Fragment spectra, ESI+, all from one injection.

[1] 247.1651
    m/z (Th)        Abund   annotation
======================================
    124.0863          999   C6H10N3+
    199.9871          126
    148.0871          106 C8H10N3+ (loss of C4H9N3)
    161.1075           83 C10H13N2+ (loss of C2H6N4)
    231.1497           73
    149.0858           71
    222.8575           68
    107.9584           66
    181.9732           66
    123.9583           61
    206.1429           61
    163.0979           55 C8H11N4+ (loss of C4H8N2)
    206.0668           55
    229.1262           53
ID: The ion is C12H19N6+. A better scan would help confirm this. It comes off at 494 s.

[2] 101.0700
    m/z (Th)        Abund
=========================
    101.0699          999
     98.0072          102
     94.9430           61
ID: Ion formula probably C4H9N2O+. A better scan would help confirm this. It comes off at 505 s.

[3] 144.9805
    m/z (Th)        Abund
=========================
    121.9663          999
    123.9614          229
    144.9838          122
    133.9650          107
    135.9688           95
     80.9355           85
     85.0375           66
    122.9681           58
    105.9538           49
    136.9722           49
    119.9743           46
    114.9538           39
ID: Ion formula probably C2H7ClO3P+. A better scan would help confirm this. Some main peaks are unassigned, so the spectrum may be mixed. It comes off at 472 s.

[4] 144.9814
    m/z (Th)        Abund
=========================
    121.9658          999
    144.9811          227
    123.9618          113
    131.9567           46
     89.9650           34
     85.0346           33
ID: Reads as inorganic or metal-containing ion. A better scan would help confirm this. It comes off at 518 s.

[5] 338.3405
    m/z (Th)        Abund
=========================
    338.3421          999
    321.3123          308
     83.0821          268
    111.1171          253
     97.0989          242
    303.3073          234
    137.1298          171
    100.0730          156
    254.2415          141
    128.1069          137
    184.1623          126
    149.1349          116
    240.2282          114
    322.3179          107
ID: C22H44NO+; most likely C22H43NO as [M+H]+. No structure assigned. It comes off at 471 s.

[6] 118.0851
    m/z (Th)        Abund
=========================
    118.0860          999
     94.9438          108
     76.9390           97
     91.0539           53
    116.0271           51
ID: The ion is C5H12NO2+. A better scan would help confirm this. It comes off at 478 s.

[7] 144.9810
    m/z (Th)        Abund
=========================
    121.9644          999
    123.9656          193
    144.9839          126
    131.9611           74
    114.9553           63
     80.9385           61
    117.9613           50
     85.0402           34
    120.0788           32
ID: Reads as inorganic or metal-containing ion. It comes off at 487 s.

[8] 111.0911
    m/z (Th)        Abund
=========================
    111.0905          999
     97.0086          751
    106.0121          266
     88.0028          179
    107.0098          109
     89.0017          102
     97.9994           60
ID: Ion formula probably C6H11N2+. A better scan would help confirm this. It comes off at 542 s.

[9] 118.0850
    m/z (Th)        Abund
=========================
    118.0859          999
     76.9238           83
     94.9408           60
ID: Ion formula probably C5H12NO2+. A better scan would help confirm this. It comes off at 484 s.

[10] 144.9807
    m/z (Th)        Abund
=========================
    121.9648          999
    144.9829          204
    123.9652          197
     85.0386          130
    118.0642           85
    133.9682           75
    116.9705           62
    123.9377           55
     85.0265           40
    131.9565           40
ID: Reads as inorganic or metal-containing ion. It comes off at 488 s.

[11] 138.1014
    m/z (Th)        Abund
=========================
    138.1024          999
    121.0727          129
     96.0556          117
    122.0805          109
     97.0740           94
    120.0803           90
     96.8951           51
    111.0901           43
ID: Ion formula probably C7H12N3+. A better scan would help confirm this. It comes off at 533 s.

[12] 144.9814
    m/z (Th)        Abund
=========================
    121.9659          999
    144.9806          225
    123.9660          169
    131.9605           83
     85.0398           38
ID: Reads as inorganic or metal-containing ion. A better scan would help confirm this. It comes off at 550 s.

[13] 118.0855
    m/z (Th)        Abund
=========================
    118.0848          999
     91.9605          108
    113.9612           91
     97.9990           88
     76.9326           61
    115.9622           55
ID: Ion formula probably C5H12NO2+. It comes off at 477 s.

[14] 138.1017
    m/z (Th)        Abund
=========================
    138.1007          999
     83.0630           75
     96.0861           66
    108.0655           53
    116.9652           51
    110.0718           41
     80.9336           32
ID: Ion formula probably C7H12N3+. A better scan would help confirm this. It comes off at 536 s.

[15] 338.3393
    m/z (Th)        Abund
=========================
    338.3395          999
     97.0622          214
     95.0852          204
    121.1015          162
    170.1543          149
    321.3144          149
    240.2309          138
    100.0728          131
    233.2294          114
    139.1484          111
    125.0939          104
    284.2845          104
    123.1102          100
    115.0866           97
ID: The ion is C22H44NO+. A better scan would help confirm this. It comes off at 470 s.

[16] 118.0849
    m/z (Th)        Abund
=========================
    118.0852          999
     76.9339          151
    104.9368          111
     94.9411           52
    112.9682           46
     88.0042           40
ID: Ion formula probably C5H12NO2+. A better scan would help confirm this. It comes off at 482 s.

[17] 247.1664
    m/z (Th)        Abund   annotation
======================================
    124.0849          999   C6H10N3+
    148.0873          231 C8H10N3+ (loss of C4H9N3)
    165.1123          103 C8H13N4+ (loss of C4H6N2)
     83.0605           77    C4H7N2+
    181.9867           62
    164.0833           57
    107.0561           55
    125.0864           53
    216.0296           53
    189.1108           51
    204.9852           51
    107.9673           48
    162.8920           46
    135.9701           37
ID: Ion formula probably C12H19N6+. A better scan would help confirm this. It comes off at 527 s.

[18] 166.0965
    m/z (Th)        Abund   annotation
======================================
    166.0972          999  precursor
    124.0864          963 C6H10N3+ (loss of C2H2O)
    125.0712          179 C6H9N2O+ (loss of C2H3N)
    107.0596          153 C6H7N2+ (loss of C2H5NO)
     84.0447          119 C4H6NO+ (loss of C4H6N2)
    120.0803          108
    148.0878           61 C8H10N3+ (loss of H2O)
     83.0605           60 C4H7N2+ (loss of C4H5NO)
    137.0823           58
    122.0761           45
    120.0444           43 C7H6NO+ (loss of CH6N2)
    139.9642           43
    126.1221           40
    109.0739           39
ID: C8H12N3O+; most likely C8H11N3O as [M+H]+. No structure assigned. It comes off at 489 s.
Possible structures for C8H11N3O [M+H]+ (probability): CC(=O)Nc1ccc(C)c(N)n1 (in silico): 8%; CC(=O)Nc1cc(C)cc(N)n1 (in silico): 4%; CC(=O)Nc1nc(N)ccc1C (in silico): 3%; not listed: 85%

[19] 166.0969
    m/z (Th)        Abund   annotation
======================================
    166.0982          999  precursor
    124.0869          904 C6H10N3+ (loss of C2H2O)
    125.0858          149
    125.0684           90
    120.0816           73
    148.0833           67
    149.0779           62
     81.0427           47
    101.0663           44
     80.0481           40 C5H6N+ (loss of C3H6N2O)
    107.0615           40 C6H7N2+ (loss of C2H5NO)
    140.0396           40
    150.0866           35
    106.0664           32
ID: C8H12N3O+; most likely C8H11N3O as [M+H]+. No structure assigned. A better scan would help confirm this. It comes off at 520 s.
Possible structures for C8H11N3O [M+H]+ (probability): N-(4,6-dimethylpyrimidin-2-yl)acetamide, CC(=O)Nc1nc(C)cc(C)n1: 15%; not listed: 85%

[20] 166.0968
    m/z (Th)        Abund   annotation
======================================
    166.0967          999  precursor
    124.0855          872 C6H10N3+ (loss of C2H2O)
    125.0819          167
     84.0447           69 C4H6NO+ (loss of C4H6N2)
    125.0391           53
    149.0844           49
    137.1153           42
    107.0620           41
    124.1321           40
    105.0513           39
     84.0307           33
    139.9779           33
ID: C8H12N3O+; most likely C8H11N3O as [M+H]+. No structure assigned. It comes off at 491 s.
Possible structures for C8H11N3O [M+H]+ (probability): N-(2,5-dimethylpyrimidin-4-yl)acetamide, CC(=O)Nc1nc(C)ncc1C (in silico): 9%; CC(=O)Nc1cnc(C)nc1C (in silico): 4%; CC(=O)Nc1nc(C)cnc1C (in silico): 4%; not listed: 83%

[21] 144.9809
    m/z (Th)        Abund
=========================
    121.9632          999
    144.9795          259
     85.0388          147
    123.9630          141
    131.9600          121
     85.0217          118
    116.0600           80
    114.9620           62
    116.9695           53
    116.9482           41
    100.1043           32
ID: Reads as inorganic or metal-containing ion. It comes off at 488 s.

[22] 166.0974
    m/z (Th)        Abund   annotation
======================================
    166.0970          999  precursor
    124.0871          608 C6H10N3+ (loss of C2H2O)
    125.0761           90
    148.0858           73 C8H10N3+ (loss of H2O)
     84.0457           46 C4H6NO+ (loss of C4H6N2)
     83.0606           39 C4H7N2+ (loss of C4H5NO)
    149.0859           33
    142.0627           25
    124.1096           22
    123.1010           21
     81.0416           20
    121.0741           20
ID: C8H12N3O+; most likely C8H11N3O as [M+H]+. No structure assigned. It comes off at 553 s.
Possible structures for C8H11N3O [M+H]+ (probability): CC(=O)Nc1ccc(C)c(N)n1 (in silico): 8%; CC(=O)Nc1cc(C)cc(N)n1 (in silico): 4%; CC(=O)Nc1nc(N)ccc1C (in silico): 3%; not listed: 85%

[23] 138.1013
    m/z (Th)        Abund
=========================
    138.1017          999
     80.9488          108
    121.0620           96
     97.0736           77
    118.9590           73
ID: Ion formula probably C7H12N3+. A better scan would help confirm this. It comes off at 501 s.

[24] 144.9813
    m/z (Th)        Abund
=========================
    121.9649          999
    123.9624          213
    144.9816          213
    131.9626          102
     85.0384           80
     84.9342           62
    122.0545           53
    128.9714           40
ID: Reads as inorganic or metal-containing ion. It comes off at 520 s.

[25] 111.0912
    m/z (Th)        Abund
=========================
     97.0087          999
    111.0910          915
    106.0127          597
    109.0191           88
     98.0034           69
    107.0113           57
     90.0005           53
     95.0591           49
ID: Ion formula probably C6H11N2+. A better scan would help confirm this. Some main peaks are unassigned, so the spectrum may be mixed. It comes off at 541 s.

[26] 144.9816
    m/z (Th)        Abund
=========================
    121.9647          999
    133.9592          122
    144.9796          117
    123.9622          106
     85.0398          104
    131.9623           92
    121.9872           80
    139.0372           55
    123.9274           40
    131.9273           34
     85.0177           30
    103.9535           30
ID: Reads as inorganic or metal-containing ion. It comes off at 552 s.

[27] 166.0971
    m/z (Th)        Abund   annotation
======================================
    124.0865          999 C6H10N3+ (loss of C2H2O)
    166.0972          819  precursor
    125.0837           89
    125.0657           78
    148.0903           68
    120.0815           45
     83.0608           42 C4H7N2+ (loss of C4H5NO)
ID: C8H12N3O+; most likely C8H11N3O as [M+H]+. No structure assigned. Likely class: Organonitrogen compounds. A better scan would help confirm this. It comes off at 521 s.
Possible structures for C8H11N3O [M+H]+ (probability): N-(2,5-dimethylpyrimidin-4-yl)acetamide, CC(=O)Nc1nc(C)ncc1C (in silico): 6%; N-(2,6-dimethylpyrimidin-4-yl)acetamide, CC(=O)Nc1cc(C)nc(C)n1 (in silico): 5%; N-(4,6-dimethylpyrimidin-2-yl)acetamide, CC(=O)Nc1nc(C)cc(C)n1: 5%; not listed: 84%

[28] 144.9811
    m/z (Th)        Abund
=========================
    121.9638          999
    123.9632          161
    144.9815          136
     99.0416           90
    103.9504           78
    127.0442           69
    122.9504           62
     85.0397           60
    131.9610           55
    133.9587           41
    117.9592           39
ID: Reads as inorganic or metal-containing ion. It comes off at 476 s.

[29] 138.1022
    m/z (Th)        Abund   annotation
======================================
    138.1020          999  precursor
     97.0808           83
     96.0809           81 C6H10N+ (loss of CH2N2)
     84.0804           53 C5H10N+ (loss of C2H2N2)
    121.0821           30
ID: C7H12N3+; most likely C7H11N3 as [M+H]+. No structure assigned. It comes off at 535 s.
Possible structures for C7H11N3 [M+H]+ (probability): 6-(2-methylpropyl)-1,2,4-triazacyclohexa-2,3,5-triene, CC(C)CC1=CN=C=NN1: 14%; 4,5,6,7-tetrahydro-3aH-indazol-3-amine, NC1=NN=C2CCCCC12: 7%; piperidin-1-ylmethylidenecyanamide, N#CN=CN1CCCCC1: 5%; not listed: 74%

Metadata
Organism listed for the study: Escherichia coli
Instrument: maXis 4G
Study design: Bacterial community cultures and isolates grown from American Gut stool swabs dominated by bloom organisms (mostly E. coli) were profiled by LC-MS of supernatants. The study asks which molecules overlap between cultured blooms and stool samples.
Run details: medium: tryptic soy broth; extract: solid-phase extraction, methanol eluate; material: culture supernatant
Study: AMG Bloom Attack
